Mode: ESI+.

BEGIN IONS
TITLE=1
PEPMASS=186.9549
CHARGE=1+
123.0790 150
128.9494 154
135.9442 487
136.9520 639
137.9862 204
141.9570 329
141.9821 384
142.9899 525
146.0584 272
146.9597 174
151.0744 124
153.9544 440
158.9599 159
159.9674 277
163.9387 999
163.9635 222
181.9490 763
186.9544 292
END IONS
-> Reads as inorganic or metal-containing ion. (p = 0.80). RT 2.5 min.

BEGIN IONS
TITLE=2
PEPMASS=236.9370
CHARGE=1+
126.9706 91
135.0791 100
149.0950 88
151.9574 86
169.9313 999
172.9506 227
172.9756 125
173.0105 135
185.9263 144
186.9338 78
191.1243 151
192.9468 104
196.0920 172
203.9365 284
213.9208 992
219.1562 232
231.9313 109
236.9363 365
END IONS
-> Reads as inorganic or metal-containing ion. (p = 0.80). RT 2.5 min.

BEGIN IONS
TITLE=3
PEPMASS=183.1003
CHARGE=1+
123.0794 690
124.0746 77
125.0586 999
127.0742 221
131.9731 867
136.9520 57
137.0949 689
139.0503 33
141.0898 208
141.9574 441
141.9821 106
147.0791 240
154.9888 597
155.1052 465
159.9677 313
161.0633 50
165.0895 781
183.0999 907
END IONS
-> C10H15O3+; most likely C10H14O3 as [M+H]+. No structure assigned. (p = 0.84). RT 2.6 min.
Peak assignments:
  183.0999 = precursor
  165.0895 = C10H13O2+ (H2O lost)
  155.1052 = C9H15O2+ (CO lost)
  147.0791 = C10H11O+ (2 H2O lost)
  141.0898 = C8H13O2+ (C2H2O lost)
  137.0949 = C9H13O+ (CH2O2 lost)
  127.0742 = C7H11O2+ (C3H4O lost)
  125.0586 = C7H9O2+ (C3H6O lost)
  123.0794 = C8H11O+ (C2H4O2 lost)

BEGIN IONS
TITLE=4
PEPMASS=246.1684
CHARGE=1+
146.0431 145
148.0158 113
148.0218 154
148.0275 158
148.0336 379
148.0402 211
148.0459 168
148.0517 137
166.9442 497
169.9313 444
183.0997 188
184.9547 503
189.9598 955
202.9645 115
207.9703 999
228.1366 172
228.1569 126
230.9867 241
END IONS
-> Best ion formula, uncertain: C12H24NO4+. Another ion of the same compound would help confirm this. Some main peaks are unassigned, so the spectrum may be mixed. RT 2.6 min.

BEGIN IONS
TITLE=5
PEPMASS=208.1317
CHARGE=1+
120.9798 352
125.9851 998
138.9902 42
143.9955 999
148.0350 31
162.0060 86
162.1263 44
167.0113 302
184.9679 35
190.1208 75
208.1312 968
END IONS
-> Composition C12H18NO2+; not identified further. A better scan would help confirm this. Some main peaks are unassigned, so the spectrum may be mixed. RT 2.6 min.

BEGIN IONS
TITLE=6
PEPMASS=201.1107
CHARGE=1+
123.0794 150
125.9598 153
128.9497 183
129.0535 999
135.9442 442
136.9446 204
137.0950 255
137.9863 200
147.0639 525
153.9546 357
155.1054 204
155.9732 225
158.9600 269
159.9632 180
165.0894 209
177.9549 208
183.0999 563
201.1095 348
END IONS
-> C10H17O4+; most likely C10H16O4 as [M+H]+. No structure assigned. (p = 0.81). RT 2.6 min.
Peak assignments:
  201.1095 = precursor
  183.0999 = C10H15O3+ (H2O lost)
  165.0894 = C10H13O2+ (2 H2O lost)
  155.1054 = C9H15O2+ (CH2O2 lost)
  147.0639 = C6H11O4+ (C4H6 lost)
  137.0950 = C9H13O+ (CH2O2 + H2O lost)
  129.0535 = C6H9O3+ (C4H8O lost)
  123.0794 = C8H11O+ (C2H6O3 lost)

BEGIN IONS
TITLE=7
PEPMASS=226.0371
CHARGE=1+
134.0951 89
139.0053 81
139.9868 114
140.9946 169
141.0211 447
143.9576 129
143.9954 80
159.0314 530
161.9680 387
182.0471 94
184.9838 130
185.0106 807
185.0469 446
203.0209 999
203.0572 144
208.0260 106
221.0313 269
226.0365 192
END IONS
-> Reads as calcium adduct ion (CaC8H12NO4+). (p = 0.88). RT 2.6 min.

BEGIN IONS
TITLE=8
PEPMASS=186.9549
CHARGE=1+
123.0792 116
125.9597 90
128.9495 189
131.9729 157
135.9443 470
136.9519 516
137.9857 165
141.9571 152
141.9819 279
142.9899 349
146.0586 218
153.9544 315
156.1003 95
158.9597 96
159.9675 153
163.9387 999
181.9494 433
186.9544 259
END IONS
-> Reads as inorganic or metal-containing ion. (p = 0.80). RT 2.6 min.

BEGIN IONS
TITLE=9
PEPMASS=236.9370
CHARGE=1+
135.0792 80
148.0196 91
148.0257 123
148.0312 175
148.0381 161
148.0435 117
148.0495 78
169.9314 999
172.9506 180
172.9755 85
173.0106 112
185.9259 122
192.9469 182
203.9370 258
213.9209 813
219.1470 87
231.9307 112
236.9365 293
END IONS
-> Reads as inorganic or metal-containing ion. (p = 0.80). RT 2.6 min.

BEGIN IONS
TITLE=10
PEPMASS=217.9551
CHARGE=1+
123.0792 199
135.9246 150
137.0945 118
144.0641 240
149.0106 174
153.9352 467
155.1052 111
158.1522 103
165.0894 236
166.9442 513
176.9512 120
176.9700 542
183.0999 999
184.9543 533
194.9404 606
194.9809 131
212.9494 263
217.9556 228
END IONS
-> Reads as inorganic or metal-containing ion. A better scan would help confirm this. (p = 0.78). RT 2.7 min.

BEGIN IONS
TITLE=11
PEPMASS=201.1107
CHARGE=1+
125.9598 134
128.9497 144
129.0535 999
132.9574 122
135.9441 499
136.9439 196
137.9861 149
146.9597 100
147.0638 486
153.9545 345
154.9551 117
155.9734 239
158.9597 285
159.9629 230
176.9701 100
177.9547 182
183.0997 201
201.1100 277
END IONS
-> C10H17O4+; most likely C10H16O4 as [M+H]+. No structure assigned. Some main peaks are unassigned, so the spectrum may be mixed. RT 2.7 min.

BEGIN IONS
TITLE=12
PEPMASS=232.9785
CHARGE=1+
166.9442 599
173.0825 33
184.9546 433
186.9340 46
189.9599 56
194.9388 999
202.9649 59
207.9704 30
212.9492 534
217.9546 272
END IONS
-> Reads as inorganic or metal-containing ion. (p = 0.80). RT 2.8 min.

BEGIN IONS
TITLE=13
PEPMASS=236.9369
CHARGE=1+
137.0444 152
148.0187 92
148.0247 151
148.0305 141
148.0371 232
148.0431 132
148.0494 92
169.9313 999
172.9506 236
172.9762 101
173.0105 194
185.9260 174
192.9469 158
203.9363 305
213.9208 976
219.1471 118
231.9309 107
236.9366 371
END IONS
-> Reads as inorganic or metal-containing ion. (p = 0.80). RT 2.8 min.

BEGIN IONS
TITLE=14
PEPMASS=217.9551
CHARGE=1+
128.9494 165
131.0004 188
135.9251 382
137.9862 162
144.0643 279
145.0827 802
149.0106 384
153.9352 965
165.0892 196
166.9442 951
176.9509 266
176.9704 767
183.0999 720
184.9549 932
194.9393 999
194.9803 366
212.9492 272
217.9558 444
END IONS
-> Reads as inorganic or metal-containing ion. (p = 0.80). RT 2.8 min.

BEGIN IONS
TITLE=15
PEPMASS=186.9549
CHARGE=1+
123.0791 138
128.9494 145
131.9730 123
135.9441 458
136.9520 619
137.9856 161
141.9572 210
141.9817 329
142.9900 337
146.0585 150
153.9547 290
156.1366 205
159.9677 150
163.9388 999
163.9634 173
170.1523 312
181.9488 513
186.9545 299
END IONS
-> Reads as inorganic or metal-containing ion. (p = 0.80). RT 2.8 min.

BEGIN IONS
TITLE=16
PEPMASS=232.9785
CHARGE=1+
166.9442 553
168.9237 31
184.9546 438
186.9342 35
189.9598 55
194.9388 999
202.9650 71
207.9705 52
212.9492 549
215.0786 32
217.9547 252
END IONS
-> Reads as inorganic or metal-containing ion. (p = 0.80). RT 2.9 min.

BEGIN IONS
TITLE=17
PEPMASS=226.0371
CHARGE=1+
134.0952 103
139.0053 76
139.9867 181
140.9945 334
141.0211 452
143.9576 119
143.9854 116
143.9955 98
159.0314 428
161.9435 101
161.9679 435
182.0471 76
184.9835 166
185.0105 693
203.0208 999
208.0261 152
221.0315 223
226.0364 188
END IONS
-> Reads as calcium adduct ion (CaC8H12NO4+). (p = 0.88). RT 2.9 min.

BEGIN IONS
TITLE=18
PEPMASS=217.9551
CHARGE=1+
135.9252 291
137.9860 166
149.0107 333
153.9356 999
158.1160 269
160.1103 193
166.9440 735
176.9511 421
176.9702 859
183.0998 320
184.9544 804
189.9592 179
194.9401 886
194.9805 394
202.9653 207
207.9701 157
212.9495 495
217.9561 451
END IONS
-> Reads as inorganic or metal-containing ion. (p = 0.80). RT 2.9 min.

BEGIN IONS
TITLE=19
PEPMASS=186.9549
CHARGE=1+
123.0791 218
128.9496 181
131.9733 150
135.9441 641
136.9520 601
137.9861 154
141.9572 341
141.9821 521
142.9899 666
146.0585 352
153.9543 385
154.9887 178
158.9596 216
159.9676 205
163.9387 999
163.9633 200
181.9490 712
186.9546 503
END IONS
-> Reads as inorganic or metal-containing ion. (p = 0.80). RT 3.0 min.

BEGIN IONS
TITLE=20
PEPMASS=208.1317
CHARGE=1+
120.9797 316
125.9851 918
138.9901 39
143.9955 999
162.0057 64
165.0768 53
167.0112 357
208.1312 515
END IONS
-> Best ion formula, uncertain: C12H18NO2+. The call may need more than this one scan. Some main peaks are unassigned, so the spectrum may be mixed. RT 3.0 min.

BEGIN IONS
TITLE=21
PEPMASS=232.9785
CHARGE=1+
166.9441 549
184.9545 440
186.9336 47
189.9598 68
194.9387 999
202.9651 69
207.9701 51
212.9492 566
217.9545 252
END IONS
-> Reads as inorganic or metal-containing ion. (p = 0.80). RT 3.0 min.

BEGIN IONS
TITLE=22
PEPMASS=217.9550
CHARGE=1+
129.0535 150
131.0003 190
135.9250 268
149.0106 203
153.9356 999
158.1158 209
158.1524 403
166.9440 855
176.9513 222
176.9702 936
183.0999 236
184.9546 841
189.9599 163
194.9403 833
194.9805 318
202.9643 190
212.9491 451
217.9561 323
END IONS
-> Reads as inorganic or metal-containing ion. (p = 0.80). RT 3.0 min.

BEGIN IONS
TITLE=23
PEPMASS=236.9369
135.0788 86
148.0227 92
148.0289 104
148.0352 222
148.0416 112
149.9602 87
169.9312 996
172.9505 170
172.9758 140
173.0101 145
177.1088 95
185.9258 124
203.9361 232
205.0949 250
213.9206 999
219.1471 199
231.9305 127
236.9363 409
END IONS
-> Reads as inorganic or metal-containing ion. A better scan would help confirm this. (p = 0.78). RT 3.0 min.

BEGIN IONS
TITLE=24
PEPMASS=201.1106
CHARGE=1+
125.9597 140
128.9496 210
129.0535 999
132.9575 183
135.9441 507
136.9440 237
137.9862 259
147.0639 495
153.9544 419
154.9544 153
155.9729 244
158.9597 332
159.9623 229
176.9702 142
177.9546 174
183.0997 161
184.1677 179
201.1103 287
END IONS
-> C10H17O4+; most likely C10H16O4 as [M+H]+. No structure assigned. Some main peaks are unassigned, so the spectrum may be mixed. RT 3.1 min.

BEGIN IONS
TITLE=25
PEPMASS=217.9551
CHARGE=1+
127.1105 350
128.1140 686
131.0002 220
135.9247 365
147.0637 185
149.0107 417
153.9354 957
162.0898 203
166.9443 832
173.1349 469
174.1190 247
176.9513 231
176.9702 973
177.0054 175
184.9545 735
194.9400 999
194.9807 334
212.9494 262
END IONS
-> Reads as inorganic or metal-containing ion. (p = 0.80). RT 3.1 min.

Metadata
MS platform: Orbitrap Fusion
Preparation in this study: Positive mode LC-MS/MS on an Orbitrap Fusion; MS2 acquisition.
Method: positive mode, MS2, Orbitrap Fusion
Title: DOM Interlab-LCMS 2021 - lab20
Keywords: Marine DOM, algal extracts, interlab study
MassIVE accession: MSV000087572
